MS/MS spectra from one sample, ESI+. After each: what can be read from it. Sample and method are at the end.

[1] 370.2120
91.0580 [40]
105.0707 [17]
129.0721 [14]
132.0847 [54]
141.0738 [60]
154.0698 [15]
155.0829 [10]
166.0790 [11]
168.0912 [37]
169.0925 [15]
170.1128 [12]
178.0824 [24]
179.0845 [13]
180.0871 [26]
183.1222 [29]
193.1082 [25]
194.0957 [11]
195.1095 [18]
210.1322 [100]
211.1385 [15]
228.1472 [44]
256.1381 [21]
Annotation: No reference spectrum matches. No confident formula. Low-mass fragments fit 155.0829 C7H11N2O2+, 105.0707 C8H9+. Retention time: 4.9 min.

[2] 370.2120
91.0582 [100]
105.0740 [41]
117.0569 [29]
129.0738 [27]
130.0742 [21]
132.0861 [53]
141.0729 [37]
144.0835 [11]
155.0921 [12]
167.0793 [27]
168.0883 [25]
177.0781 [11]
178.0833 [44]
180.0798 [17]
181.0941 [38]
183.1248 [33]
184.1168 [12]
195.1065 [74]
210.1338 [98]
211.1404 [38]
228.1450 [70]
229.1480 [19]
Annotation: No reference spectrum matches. No confident formula. Retention time: 4.9 min.

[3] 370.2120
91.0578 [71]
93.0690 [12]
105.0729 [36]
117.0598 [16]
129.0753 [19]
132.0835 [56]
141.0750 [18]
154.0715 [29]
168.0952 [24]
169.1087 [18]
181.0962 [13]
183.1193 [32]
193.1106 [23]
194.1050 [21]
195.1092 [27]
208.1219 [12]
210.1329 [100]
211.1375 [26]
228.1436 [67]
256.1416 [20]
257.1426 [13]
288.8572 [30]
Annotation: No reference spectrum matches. No confident formula. Retention time: 4.9 min.

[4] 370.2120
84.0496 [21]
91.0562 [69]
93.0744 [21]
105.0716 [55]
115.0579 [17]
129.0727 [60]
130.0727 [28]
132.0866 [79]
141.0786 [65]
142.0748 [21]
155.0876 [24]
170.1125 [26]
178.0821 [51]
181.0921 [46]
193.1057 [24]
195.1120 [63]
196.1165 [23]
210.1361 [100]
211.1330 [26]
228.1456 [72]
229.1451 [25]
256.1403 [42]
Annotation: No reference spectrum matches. No confident formula. Retention time: 4.9 min.

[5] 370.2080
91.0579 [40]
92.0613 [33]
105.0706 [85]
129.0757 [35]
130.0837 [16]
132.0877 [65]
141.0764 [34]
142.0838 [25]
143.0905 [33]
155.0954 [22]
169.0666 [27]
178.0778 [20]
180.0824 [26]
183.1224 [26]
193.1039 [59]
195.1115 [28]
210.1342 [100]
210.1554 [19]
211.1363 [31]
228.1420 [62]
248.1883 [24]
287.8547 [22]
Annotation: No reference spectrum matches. No confident formula. Low-mass fragments fit 105.0706 C8H9+. Retention time: 5.0 min.

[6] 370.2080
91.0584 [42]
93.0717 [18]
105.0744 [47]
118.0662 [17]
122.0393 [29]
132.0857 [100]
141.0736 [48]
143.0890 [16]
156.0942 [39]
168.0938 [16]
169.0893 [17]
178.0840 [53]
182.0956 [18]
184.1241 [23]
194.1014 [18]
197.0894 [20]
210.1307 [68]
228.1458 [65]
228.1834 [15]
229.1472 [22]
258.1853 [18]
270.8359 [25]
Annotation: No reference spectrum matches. No confident formula. Low-mass fragments fit 118.0662 C8H8N+. Retention time: 5.0 min.

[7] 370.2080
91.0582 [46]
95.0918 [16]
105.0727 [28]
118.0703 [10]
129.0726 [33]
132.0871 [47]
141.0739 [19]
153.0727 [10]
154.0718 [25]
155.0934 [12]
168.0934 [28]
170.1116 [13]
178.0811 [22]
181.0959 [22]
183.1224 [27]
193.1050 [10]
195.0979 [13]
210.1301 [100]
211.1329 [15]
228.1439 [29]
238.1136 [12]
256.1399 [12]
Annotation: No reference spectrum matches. No confident formula. Low-mass fragments fit 155.0934 C6H11N4O+. Retention time: 5.0 min.

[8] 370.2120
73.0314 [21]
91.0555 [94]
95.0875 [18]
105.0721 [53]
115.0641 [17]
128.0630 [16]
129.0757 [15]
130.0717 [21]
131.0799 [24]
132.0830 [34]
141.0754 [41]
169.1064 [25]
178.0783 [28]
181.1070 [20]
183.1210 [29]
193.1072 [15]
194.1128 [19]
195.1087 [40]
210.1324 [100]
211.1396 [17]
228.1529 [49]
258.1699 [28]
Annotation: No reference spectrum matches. No confident formula. Low-mass fragments fit 91.0555 C7H7+. Often a marker: 91.0555 (benzyl or tropylium); isomers are possible. Retention time: 5.0 min.

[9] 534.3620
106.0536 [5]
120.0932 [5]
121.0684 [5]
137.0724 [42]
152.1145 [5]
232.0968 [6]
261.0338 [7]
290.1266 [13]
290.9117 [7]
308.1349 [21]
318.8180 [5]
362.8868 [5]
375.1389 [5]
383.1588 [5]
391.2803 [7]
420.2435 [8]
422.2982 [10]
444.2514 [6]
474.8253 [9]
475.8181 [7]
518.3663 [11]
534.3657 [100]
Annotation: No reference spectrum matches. No confident formula. Low-mass fragments fit 137.0724 C7H9N2O+. Retention time: 5.0 min.

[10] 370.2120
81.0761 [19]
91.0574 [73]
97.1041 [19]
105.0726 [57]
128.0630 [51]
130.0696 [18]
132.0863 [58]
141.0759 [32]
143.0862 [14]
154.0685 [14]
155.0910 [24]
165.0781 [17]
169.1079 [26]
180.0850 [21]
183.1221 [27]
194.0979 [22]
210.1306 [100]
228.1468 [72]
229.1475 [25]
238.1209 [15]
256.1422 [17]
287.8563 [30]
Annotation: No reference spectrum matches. No confident formula. Low-mass fragments fit 143.0862 C11H11+. Retention time: 5.0 min.

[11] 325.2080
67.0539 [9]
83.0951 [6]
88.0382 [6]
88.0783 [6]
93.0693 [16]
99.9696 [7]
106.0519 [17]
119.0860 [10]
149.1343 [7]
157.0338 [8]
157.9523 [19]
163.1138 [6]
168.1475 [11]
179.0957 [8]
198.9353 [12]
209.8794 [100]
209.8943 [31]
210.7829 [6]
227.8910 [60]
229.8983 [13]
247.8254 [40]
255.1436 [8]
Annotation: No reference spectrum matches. No confident formula. Low-mass fragments fit 119.0860 C9H11+. Retention time: 5.2 min.

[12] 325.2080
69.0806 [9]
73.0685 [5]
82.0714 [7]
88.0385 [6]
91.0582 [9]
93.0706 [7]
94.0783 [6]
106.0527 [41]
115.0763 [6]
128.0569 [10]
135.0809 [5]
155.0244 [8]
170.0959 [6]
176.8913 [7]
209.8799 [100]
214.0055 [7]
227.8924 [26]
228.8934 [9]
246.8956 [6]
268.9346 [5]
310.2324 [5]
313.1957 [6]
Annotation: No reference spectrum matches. No confident formula. Low-mass fragments fit 115.0763 C6H11O2+, 93.0706 C7H9+. Retention time: 5.2 min.

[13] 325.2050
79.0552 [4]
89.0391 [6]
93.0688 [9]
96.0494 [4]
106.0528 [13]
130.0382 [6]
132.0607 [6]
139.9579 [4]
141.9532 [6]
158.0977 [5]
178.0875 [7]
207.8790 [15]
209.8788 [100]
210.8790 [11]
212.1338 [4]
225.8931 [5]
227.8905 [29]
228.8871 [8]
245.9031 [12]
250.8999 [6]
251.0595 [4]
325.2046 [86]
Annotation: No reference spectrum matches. No confident formula. Low-mass fragments fit 158.0977 C11H12N+, 89.0391 C7H5+. Retention time: 5.2 min.

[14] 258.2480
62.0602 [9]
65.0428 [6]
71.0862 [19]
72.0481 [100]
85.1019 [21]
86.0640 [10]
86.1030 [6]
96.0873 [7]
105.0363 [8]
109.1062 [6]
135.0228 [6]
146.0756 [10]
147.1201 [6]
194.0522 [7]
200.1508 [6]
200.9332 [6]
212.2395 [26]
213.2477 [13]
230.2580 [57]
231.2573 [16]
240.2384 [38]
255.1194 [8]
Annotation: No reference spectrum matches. No confident formula. Retention time: 5.2 min.

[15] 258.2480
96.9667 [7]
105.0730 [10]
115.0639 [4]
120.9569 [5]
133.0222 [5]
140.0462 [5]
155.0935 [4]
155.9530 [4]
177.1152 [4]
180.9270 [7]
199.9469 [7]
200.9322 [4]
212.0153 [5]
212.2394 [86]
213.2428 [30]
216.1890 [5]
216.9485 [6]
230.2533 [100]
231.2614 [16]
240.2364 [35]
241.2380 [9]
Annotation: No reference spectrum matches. No confident formula. Precursor loses H2O to 240.2364, CO to 230.2533. Retention time: 5.2 min.

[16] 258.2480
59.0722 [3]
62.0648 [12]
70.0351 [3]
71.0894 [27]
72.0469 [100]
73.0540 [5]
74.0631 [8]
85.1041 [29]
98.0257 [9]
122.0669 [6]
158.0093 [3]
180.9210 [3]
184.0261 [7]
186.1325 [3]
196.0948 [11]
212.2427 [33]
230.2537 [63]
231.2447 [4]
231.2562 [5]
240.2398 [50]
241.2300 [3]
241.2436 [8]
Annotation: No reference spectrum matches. No confident formula. Precursor loses CO to 230.2537, CH2O2 to 212.2427. Retention time: 5.3 min.

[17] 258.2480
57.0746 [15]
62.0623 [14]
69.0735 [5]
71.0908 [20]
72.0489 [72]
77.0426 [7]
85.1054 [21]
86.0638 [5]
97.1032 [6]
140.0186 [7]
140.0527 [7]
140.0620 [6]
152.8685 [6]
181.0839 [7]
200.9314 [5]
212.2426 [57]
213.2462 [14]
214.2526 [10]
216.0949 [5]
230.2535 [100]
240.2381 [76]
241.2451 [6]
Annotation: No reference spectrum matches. No confident formula. Precursor loses H2O to 240.2381, CO to 230.2535, CH2O2 to 212.2426. Retention time: 5.3 min.

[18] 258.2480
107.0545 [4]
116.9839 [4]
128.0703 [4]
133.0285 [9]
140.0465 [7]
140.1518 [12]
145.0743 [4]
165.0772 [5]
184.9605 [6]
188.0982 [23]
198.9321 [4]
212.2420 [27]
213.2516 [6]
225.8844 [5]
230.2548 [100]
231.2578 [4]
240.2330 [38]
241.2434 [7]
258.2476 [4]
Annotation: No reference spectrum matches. No confident formula. Precursor loses CH2O2 to 212.2420. Retention time: 5.3 min.

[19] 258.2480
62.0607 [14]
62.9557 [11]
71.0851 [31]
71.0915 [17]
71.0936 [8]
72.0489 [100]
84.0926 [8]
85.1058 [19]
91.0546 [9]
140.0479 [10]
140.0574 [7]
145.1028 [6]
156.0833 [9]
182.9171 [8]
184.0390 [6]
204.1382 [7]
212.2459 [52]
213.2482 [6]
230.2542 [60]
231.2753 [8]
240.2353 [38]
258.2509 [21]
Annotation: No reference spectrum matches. No confident formula. Retention time: 5.4 min.

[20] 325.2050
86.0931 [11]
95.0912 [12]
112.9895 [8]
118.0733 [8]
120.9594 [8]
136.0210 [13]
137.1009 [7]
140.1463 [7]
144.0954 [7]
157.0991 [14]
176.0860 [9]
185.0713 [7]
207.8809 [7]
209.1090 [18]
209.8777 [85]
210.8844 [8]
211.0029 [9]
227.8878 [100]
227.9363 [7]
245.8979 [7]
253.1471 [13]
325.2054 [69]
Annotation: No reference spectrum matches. No confident formula. Retention time: 5.4 min.

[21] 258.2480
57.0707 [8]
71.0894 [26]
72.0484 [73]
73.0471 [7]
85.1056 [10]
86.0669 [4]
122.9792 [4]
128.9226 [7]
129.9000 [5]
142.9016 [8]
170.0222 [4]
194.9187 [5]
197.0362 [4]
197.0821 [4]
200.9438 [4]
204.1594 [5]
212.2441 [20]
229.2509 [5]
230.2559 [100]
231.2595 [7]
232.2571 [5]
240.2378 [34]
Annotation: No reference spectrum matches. No confident formula. Precursor loses H2O to 240.2378. Low-mass fragments fit 57.0707 C4H9+. Retention time: 5.4 min.

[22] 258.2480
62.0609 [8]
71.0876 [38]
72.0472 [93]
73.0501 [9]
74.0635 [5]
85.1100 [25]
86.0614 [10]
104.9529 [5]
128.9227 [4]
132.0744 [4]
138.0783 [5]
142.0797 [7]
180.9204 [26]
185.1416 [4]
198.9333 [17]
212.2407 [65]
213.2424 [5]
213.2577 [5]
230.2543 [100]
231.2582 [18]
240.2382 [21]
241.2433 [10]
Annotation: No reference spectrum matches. No confident formula. Precursor loses H2O to 240.2382. Retention time: 5.4 min.

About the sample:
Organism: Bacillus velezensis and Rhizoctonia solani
Mass spectrometer: Xevo G2 Q-Tof
Study design: Bacillus velezensis was grown alone and in co-culture with the pathogens Burkholderia glumae, Gaeumannomyces graminis and Rhizoctonia solani on LB or PDA. Extracts from monocultures, co-culture zones and interaction zones were compared with medium blanks to study metabolites produced during antagonism.
Preparation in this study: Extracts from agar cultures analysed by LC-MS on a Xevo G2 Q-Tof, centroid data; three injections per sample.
Run details: setting: interaction zone; treatment: co-culture with R. solani
Data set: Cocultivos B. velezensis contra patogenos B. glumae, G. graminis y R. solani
